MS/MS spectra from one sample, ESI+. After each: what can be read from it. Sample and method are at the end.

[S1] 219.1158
91.054 9 C7H7+
107.049 1
121.100 1
135.080 6
135.116 1
141.069 2 C11H9+ (loss of C6H6)
149.059 3
149.095 2
149.131 1
163.111 3
163.147 1
173.095 1
177.090 1
177.127 1
178.077 1 C14H10+•
191.084 5 C15H11+ (loss of C2H4)
191.105 1
201.126 1
204.092 5 C16H12+•
219.116 100 precursor
Best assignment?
Tentative composition C17H15+. RT 853 s.
Chance of each structure for C17H16O [M+H-H2O]+: OCC12CCC(c3ccccc31)c1ccccc12 0.16; 2-benzhydrylidenecyclobutan-1-ol, OC1CCC1=C(c1ccccc1)c1ccccc1 0.04; OCC1CC2c3ccccc3C1c1ccccc12 0.03; something else 0.77

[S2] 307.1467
91.054 22 C7H7+
103.054 5 C8H7+
105.069 3 C8H9+
109.101 4
123.116 4
129.069 6 C10H9+
140.143 3
179.085 6 C14H11+
191.084 9 C15H11+
215.084 22 C17H11+ (loss of C7H8)
216.092 8 C17H12+•
222.123 19
223.107 8
229.100 77 C18H13+ (loss of C6H6)
279.116 8 C22H15+ (loss of C2H4)
291.116 5 C23H15+ (loss of CH4)
292.123 31 C23H16+•
307.147 100 precursor
Annotation?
Tentative composition C24H19+. RT 855 s.

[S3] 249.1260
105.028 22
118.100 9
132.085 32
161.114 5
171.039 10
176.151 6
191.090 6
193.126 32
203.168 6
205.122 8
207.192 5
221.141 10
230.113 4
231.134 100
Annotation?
Composition C18H17O+; not identified further. A better scan would help confirm this. Some main peaks are unassigned, so the spectrum may be mixed. RT 862 s.

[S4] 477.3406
102.117 8
339.184 4
357.255 7
376.324 10
390.272 100 C22H36N3O3+ (loss of C4H9NO)
417.359 8
419.427 5
441.395 8
445.353 5
459.341 50
460.338 23 C26H44N4O3+•
Identity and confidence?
Tentative composition C26H45N4O4+. RT 866 s.

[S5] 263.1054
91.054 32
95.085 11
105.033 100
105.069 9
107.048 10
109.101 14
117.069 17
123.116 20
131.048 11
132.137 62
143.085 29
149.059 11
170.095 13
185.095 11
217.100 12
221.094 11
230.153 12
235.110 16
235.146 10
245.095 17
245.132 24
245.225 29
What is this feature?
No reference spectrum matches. Formula: undetermined. Losses from the precursor: H2O to 245.095, CO to 235.110, C2H2O to 221.094, CH2O2 to 217.100. Low-mass fragments fit 170.095 C12H12N+, 143.085 C11H11+, 132.137 C7H18NO+, 123.116 C9H15+, 117.069 C9H9+, 109.101 C8H13+, 105.069 C8H9+, 95.085 C7H11+, 91.054 C7H7+. RT 868 s.

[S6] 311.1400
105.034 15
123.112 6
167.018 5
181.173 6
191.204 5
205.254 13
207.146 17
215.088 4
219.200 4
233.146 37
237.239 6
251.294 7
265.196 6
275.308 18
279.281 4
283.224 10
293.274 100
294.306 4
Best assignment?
Composition C23H19O+; not identified further. A better scan would help confirm this. Some main peaks are unassigned, so the spectrum may be mixed. RT 877 s.

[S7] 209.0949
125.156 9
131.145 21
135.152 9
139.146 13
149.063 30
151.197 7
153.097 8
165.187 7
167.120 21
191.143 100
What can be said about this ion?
Composition C15H13O+; not identified further. A better scan would help confirm this. Some main peaks are unassigned, so the spectrum may be mixed. RT 880 s.

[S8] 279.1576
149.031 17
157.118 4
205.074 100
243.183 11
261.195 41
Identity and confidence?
Composition C16H23O4+; not identified further. A better scan would help confirm this. Some main peaks are unassigned, so the spectrum may be mixed. RT 882 s.

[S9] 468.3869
97.101 4 C7H13+
117.090 6 C6H13O2+
133.085 100
177.111 22
184.072 8
283.174 4 C12H27O7+
468.381 14
Best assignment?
Tentatively Hexaethylene glycol monododecyl ether, CCCCCCCCCCCCOCCOCCOCCOCCOCCOCCO or a related isomer (C24H50O7, [M+NH4]+). Likely class: Organooxygen compounds. RT 884 s.
Chance of each structure for C24H50O7 [M+NH4]+: Hexaethylene glycol monododecyl ether, CCCCCCCCCCCCOCCOCCOCCOCCOCCOCCO 0.34; something else 0.66

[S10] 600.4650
97.101 5 C7H13+
111.116 4 C8H15+
117.090 11 C6H13O2+
133.085 100 C6H13O3+
177.111 29 C8H17O4+
257.246 5 C16H33O2+
264.267 5 C18H34N+
What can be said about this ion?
[M+NH4]+ of C30H62O10; probably Polidocanol, CCCCCCCCCCCCOCCOCCOCCOCCOCCOCCOCCOCCOCCO or a near isomer. Likely class: Organooxygen compounds. RT 886 s.
Chance of each structure for C30H62O10 [M+NH4]+: Polidocanol, CCCCCCCCCCCCOCCOCCOCCOCCOCCOCCOCCOCCOCCO 0.90; something else 0.10

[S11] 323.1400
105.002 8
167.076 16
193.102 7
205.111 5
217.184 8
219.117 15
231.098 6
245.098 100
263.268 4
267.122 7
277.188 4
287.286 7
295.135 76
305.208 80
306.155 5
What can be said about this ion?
Tentative composition C24H19O+. A better scan would help confirm this. Some main peaks are unassigned, so the spectrum may be mixed. RT 891 s.

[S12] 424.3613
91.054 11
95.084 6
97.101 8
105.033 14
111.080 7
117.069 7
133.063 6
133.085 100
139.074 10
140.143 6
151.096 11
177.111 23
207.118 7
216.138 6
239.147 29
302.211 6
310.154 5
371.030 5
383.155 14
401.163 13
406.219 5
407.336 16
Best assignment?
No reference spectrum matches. Formula: undetermined. Losses from the precursor: NH3 to 407.336. Low-mass fragments fit 140.143 C9H18N+, 117.069 C9H9+, 111.080 C7H11O+, 97.101 C7H13+, 95.084 C7H11+, 91.054 C7H7+. RT 892 s.

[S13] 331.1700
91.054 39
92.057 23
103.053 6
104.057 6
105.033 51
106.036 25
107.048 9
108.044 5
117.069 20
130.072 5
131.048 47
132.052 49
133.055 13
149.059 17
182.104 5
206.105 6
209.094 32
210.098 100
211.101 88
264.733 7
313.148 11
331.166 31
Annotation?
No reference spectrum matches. Formula: undetermined. Low-mass fragments fit 117.069 C9H9+, 108.044 C6H6NO+, 103.053 C8H7+, 91.054 C7H7+. RT 896 s.

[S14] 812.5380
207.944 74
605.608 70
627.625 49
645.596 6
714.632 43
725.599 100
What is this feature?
Tentative composition C44H79NO10P+. Some main peaks are unassigned, so the spectrum may be mixed. RT 904 s.

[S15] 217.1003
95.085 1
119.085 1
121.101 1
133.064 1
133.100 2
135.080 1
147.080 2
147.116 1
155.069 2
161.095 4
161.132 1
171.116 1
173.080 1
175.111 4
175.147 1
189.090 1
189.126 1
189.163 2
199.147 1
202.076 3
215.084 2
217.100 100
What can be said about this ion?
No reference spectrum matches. Formula: undetermined. Low-mass fragments fit 121.101 C9H13+, 95.085 C7H11+. RT 905 s.

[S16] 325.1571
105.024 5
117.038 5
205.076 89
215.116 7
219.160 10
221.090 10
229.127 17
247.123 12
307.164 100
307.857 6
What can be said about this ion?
Composition C24H21O+; not identified further. A better scan would help confirm this. Some main peaks are unassigned, so the spectrum may be mixed. RT 914 s.

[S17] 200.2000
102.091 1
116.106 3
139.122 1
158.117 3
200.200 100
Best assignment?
C12H26NO+; most likely C12H25NO as [M+H]+. No structure assigned. RT 914 s.

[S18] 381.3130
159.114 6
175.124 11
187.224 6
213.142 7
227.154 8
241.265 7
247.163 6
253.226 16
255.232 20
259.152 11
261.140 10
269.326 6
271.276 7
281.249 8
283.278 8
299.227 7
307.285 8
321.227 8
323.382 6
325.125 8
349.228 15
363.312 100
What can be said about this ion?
Tentative composition C27H41O+. Another ion of the same compound would help confirm this. Some main peaks are unassigned, so the spectrum may be mixed. RT 921 s.

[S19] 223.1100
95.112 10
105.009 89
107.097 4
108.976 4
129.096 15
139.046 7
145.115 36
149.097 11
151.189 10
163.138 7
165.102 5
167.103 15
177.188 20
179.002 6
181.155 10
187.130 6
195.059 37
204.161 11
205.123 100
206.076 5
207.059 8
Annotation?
Tentative composition C16H15O+. A better scan would help confirm this. Some main peaks are unassigned, so the spectrum may be mixed. RT 922 s.

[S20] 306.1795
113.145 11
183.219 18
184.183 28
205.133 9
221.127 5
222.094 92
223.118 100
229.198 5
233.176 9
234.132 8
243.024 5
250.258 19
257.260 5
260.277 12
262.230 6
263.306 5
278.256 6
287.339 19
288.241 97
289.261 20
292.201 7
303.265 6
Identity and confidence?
Tentative composition C16H24N3O3+. RT 927 s.

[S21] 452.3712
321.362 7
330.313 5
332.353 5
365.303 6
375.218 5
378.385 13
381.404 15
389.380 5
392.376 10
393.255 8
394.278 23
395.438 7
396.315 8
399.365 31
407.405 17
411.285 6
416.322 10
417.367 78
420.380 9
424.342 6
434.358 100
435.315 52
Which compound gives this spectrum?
Tentative composition C27H50NO4+. RT 930 s.

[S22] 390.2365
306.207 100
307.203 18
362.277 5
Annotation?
Tentative composition C21H32N3O4+. Another ion of the same compound would help confirm this. RT 931 s.

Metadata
Organism: Homo sapiens
Instrument: LTQ Orbitrap Velos
Study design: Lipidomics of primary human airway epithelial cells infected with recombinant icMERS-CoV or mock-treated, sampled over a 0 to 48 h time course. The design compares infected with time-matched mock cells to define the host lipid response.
Extract: MPLEx chloroform/methanol, lipid phase
Treatment: icMERS-CoV infection
Material: primary human airway epithelial cells
Method: lipidomics, positive mode, LC-MS/MS, LTQ Orbitrap Velos
Time: 48 h
Study: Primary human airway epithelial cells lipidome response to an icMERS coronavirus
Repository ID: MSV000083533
